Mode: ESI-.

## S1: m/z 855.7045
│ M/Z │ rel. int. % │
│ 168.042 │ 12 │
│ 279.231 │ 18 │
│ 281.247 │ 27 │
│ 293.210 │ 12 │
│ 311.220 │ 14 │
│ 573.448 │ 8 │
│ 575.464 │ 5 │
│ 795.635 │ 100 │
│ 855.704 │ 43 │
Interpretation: Ion formula probably C54H93O7-. What was isolated is the M+2 isotope of that ion. RT 517 s. CE 35.

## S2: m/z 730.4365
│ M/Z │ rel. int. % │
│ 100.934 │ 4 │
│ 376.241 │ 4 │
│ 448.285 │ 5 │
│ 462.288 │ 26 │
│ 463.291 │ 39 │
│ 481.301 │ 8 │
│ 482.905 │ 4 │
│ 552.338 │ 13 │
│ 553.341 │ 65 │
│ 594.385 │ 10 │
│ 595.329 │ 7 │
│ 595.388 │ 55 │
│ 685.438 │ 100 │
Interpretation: Candidate ion formulas, none certain: C37H64NO13-, score 0.21. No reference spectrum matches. RT 517 s. CE 35.

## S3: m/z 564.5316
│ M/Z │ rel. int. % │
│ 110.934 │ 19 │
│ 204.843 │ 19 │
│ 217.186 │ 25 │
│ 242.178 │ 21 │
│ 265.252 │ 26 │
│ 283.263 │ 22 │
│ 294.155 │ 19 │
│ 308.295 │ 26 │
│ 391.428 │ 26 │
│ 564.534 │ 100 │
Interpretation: Ion formula probably C36H70NO3-. Another ion of the same compound would help confirm this. RT 518 s. CE 35.

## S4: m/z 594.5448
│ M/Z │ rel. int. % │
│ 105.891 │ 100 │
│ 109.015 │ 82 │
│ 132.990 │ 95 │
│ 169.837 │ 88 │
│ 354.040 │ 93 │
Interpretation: Ion formula probably C37H72NO4-. Another ion of the same compound would help confirm this. Some main peaks are unassigned, so the spectrum may be mixed. RT 518 s. CE 35.

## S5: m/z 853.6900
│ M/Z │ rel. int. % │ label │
│ 107.890 │ 11 │  │
│ 112.878 │ 11 │  │
│ 153.806 │ 13 │  │
│ 277.216 │ 17 │ C18H29O2- │
│ 279.231 │ 100 │ C18H31O2- │
│ 281.247 │ 28 │ C18H33O2- │
│ 311.220 │ 37 │ C18H31O4- │
│ 339.056 │ 19 │  │
│ 365.711 │ 20 │  │
│ 466.183 │ 22 │  │
│ 476.217 │ 20 │  │
│ 549.491 │ 19 │ C35H65O4- │
│ 573.446 │ 26 │ C36H61O5- │
│ 609.968 │ 20 │  │
│ 807.650 │ 80 │ C52H87O6- loss of C2H6O │
│ 853.691 │ 78 │ C54H93O7- (precursor) │
Interpretation: Ion formula probably C54H93O7-. This scan alone may not settle the call. (p = 0.76). RT 518 s. CE 35.

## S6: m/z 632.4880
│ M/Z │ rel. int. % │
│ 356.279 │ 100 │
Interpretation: Candidate ion formulas, none certain: C38H66NO6-, score 0.72. The first would be C38H67NO6 as [M-H]-. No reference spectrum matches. RT 519 s. CE 35.

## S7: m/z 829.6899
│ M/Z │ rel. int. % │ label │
│ 211.133 │ 7 │ C12H19O3- │
│ 253.216 │ 88 │ C16H29O2- │
│ 265.238 │ 4 │  │
│ 281.247 │ 100 │ C18H33O2- │
│ 293.211 │ 36 │ C18H29O3- │
│ 311.221 │ 39 │ C18H31O4- │
│ 312.922 │ 4 │  │
│ 319.838 │ 4 │  │
│ 437.045 │ 5 │  │
│ 488.549 │ 4 │  │
│ 547.434 │ 32 │ C34H59O5- │
│ 552.119 │ 5 │  │
│ 565.442 │ 5 │ C34H61O6- │
│ 575.465 │ 33 │ C36H63O5- │
│ 769.623 │ 27 │  │
│ 829.689 │ 100 │ C52H93O7- (precursor) │
Interpretation: Ion formula probably C52H93O7-. RT 520 s. CE 35.

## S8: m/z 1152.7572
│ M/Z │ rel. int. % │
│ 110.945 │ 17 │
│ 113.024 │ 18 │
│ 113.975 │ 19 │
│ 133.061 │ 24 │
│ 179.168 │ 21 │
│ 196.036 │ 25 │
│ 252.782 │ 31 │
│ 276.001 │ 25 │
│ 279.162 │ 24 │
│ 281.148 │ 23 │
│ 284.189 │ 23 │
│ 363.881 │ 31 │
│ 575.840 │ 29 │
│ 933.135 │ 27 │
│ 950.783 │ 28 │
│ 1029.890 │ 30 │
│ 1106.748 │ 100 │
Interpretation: Ion formula C59H110NO20-; adduct and structure open. This scan alone may not settle the call. RT 521 s. CE 35.

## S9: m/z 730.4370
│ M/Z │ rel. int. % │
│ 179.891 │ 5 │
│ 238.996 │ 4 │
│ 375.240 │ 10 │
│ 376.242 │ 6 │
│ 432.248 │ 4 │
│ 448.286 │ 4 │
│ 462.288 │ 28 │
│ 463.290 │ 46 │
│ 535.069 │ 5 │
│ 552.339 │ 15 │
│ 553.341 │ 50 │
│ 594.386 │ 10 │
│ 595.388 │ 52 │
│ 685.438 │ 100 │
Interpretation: Candidate ion formulas, none certain: C37H64NO13-, score 0.49. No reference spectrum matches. RT 521 s. CE 35.

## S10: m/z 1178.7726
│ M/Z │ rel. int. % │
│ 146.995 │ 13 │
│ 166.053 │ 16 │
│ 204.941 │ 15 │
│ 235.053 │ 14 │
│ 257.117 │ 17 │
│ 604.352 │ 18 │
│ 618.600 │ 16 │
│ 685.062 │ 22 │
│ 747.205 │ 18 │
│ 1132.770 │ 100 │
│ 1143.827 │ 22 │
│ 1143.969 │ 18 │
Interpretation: Ion formula C61H112NO20-; adduct and structure open. This scan alone may not settle the call. Some main peaks are unassigned, so the spectrum may be mixed. RT 522 s. CE 35.

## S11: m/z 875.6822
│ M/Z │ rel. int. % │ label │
│ 112.985 │ 6 │  │
│ 136.101 │ 4 │  │
│ 141.078 │ 4 │  │
│ 154.065 │ 5 │ C11H8N- │
│ 168.042 │ 14 │ C4H11NO4P- │
│ 173.092 │ 5 │ C7H13N2O3- │
│ 281.247 │ 28 │ C18H33O2- │
│ 287.333 │ 5 │  │
│ 311.221 │ 17 │ C18H31O4- │
│ 320.397 │ 6 │  │
│ 378.098 │ 5 │  │
│ 422.406 │ 6 │  │
│ 815.661 │ 100 │ C46H92N2O7P- loss of C2H4O2 │
│ 829.685 │ 7 │  │
Interpretation: Probably SM 42:1;O3, C47H95N2O7P, as [M+HCOO]-. (p = 0.77). RT 522 s. CE 35.

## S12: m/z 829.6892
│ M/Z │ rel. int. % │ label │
│ 193.122 │ 4 │ C12H17O2- │
│ 211.133 │ 9 │ C12H19O3- │
│ 253.216 │ 75 │ C16H29O2- │
│ 281.247 │ 80 │ C18H33O2- │
│ 293.210 │ 31 │ C18H29O3- │
│ 311.221 │ 34 │ C18H31O4- │
│ 547.435 │ 38 │ C34H59O5- │
│ 565.446 │ 8 │ C34H61O6- │
│ 575.466 │ 29 │ C36H63O5- │
│ 593.475 │ 4 │ C36H65O6- │
│ 769.619 │ 6 │  │
│ 829.689 │ 100 │ C52H93O7- (precursor) │
Interpretation: Ion formula probably C52H93O7-. RT 523 s. CE 35.

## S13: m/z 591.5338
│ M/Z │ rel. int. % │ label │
│ 137.903 │ 12 │  │
│ 200.915 │ 13 │  │
│ 281.247 │ 20 │ C18H33O2- │
│ 289.181 │ 15 │  │
│ 309.278 │ 100 │ C20H37O2- │
│ 316.231 │ 15 │  │
│ 428.966 │ 14 │  │
│ 591.533 │ 93 │ C38H71O4- (precursor) │
Interpretation: Ion formula probably C38H71O4-. (p = 0.74). RT 524 s. CE 35.
Structure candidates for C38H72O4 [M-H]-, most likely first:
- 3-[(Z)-icos-11-enoyl]oxyoctadecanoic acid, CCCCCCCCC=CCCCCCCCCCC(=O)OC(CCCCCCCCCCCCCCC)CC(=O)O 0.16
- 9-[(Z)-icos-11-enoyl]oxyoctadecanoic acid, CCCCCCCCC=CCCCCCCCCCC(=O)OC(CCCCCCCCC)CCCCCCCC(=O)O 0.08
- 4-[(Z)-icos-11-enoyl]oxyoctadecanoic acid, CCCCCCCCC=CCCCCCCCCCC(=O)OC(CCCCCCCCCCCCCC)CCC(=O)O 0.06
- 7-[(Z)-icos-11-enoyl]oxyoctadecanoic acid, CCCCCCCCC=CCCCCCCCCCC(=O)OC(CCCCCCCCCCC)CCCCCC(=O)O 0.06
- 12-[(Z)-icos-11-enoyl]oxyoctadecanoic acid, CCCCCCCCC=CCCCCCCCCCC(=O)OC(CCCCCC)CCCCCCCCCCC(=O)O 0.06
- something else 0.58

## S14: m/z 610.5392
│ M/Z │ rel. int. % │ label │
│ 182.096 │ 12 │ C13H12N- │
│ 186.785 │ 11 │  │
│ 240.744 │ 13 │  │
│ 308.294 │ 25 │ C20H38NO- │
│ 364.989 │ 12 │  │
│ 462.892 │ 12 │  │
│ 550.836 │ 12 │  │
│ 558.452 │ 12 │  │
│ 564.534 │ 100 │ C36H70NO3- loss of CH2O2 │
Interpretation: Ion formula probably C37H72NO5-. (p = 0.77). RT 524 s. CE 35.

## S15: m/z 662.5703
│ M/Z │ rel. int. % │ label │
│ 199.129 │ 7 │  │
│ 225.846 │ 7 │  │
│ 259.870 │ 8 │  │
│ 340.054 │ 7 │  │
│ 362.342 │ 12 │ C24H44NO- │
│ 467.094 │ 7 │  │
│ 494.042 │ 7 │  │
│ 610.492 │ 8 │  │
│ 616.565 │ 100 │ C40H74NO3- loss of CH2O2 │
Interpretation: Ion formula probably C41H76NO5-. (p = 0.65). RT 525 s. CE 35.

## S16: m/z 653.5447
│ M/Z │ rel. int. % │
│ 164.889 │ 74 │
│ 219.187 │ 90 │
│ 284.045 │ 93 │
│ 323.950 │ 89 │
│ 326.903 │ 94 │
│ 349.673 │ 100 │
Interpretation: Likely inorganic or metal-containing ion. (p = 0.65). RT 525 s. CE 35.

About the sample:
Organism: Homo sapiens
Acquired on: Obitrap ID-X Tribrid
Run details: method: HILIC, negative ESI, metabolomics; material: tibial bone; clinical group: deceased body donor; time: 872 days post-mortem; decomposition stage: Skeletonised
Title: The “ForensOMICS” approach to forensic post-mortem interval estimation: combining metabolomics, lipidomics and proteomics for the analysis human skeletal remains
